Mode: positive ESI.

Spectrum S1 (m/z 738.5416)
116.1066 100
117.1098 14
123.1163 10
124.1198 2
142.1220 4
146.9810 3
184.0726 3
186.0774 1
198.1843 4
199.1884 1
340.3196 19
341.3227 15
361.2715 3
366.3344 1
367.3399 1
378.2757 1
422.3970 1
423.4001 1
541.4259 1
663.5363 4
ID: Tentative composition C42H77NO7P+. Likely class: Glycerophospholipids. A better scan would help confirm this. (p = 0.84). Retention time: 57.4 min.
Fragment ions: 116.1066 C6H14NO+; 123.1163 C9H15+; 142.1220 C8H16NO+; 198.1843 C12H24NO+; 340.3196 C21H42NO2+

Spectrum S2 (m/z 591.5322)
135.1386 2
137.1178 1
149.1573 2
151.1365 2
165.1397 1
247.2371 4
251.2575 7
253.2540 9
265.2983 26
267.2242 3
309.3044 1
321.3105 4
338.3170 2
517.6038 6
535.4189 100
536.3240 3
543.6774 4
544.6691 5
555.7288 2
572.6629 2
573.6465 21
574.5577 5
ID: Tentative composition C38H71O4+. A better scan would help confirm this. Some main peaks are unassigned, so the spectrum may be mixed. Retention time: 57.4 min.

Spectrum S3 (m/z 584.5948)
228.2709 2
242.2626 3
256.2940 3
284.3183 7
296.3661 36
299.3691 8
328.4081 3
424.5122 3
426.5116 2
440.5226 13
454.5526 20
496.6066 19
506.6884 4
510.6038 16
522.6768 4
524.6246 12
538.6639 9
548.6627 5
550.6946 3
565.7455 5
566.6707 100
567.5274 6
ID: Reads as inorganic or metal-containing ion. (p = 0.80). Retention time: 57.4 min.

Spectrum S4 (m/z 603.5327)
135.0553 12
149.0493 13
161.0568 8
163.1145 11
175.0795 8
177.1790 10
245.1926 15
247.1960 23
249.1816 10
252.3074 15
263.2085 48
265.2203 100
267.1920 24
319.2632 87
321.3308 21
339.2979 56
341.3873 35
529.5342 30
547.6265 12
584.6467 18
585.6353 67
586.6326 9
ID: Tentative composition C39H71O4+. Some main peaks are unassigned, so the spectrum may be mixed. Retention time: 57.3 min.

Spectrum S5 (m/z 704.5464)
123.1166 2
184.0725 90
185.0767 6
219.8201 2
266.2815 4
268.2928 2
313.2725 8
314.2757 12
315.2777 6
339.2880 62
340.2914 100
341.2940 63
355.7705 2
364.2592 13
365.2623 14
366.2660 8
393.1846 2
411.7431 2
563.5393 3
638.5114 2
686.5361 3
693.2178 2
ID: Tentative composition C39H77NO7P+. What was isolated is the M+2 isotope of that ion. Retention time: 57.6 min.

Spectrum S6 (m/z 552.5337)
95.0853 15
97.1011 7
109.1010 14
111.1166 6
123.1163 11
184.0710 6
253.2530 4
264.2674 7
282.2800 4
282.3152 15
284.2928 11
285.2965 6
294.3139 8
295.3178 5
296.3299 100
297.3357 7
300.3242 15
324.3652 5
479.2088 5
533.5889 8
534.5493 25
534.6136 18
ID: Tentatively the lipid Cer 35:1;O2 (C35H69NO3, [M+H]+). (p = 0.61). Retention time: 57.3 min.
Fragment ions: 95.0853 C7H11+; 97.1011 C7H13+; 109.1010 C8H13+; 111.1166 C8H15+; 123.1163 C9H15+; 253.2530 C17H33O+; 264.2674 C18H34N+; 282.2800 C18H36NO+; 282.3152 C19H40N+; 284.2928 C18H38NO+; 294.3139 C20H40N+; 296.3299 C20H42N+; 300.3242 C19H42NO+

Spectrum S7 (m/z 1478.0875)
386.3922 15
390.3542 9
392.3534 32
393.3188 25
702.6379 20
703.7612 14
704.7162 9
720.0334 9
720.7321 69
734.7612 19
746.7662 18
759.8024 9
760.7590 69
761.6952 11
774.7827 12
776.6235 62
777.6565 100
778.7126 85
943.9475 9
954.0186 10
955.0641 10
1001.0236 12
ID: Tentative composition C82H156N2NaO14P2+. This ion alone may not settle the call. Some main peaks are unassigned, so the spectrum may be mixed. Retention time: 57.7 min.

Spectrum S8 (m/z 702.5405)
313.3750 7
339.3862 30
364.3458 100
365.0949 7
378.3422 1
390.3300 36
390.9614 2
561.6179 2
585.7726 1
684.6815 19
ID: The ion is C39H77NO7P+. A better scan would help confirm this. Some main peaks are unassigned, so the spectrum may be mixed. Retention time: 57.4 min.

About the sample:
Sample origin: Homo sapiens
MS platform: LTQ Orbitrap Velos
Run details: material: primary lung fibroblasts; time: 24 h; treatment: mock infection (control); method: lipidomics LC-MS/MS, HSST3 column, positive mode
Study: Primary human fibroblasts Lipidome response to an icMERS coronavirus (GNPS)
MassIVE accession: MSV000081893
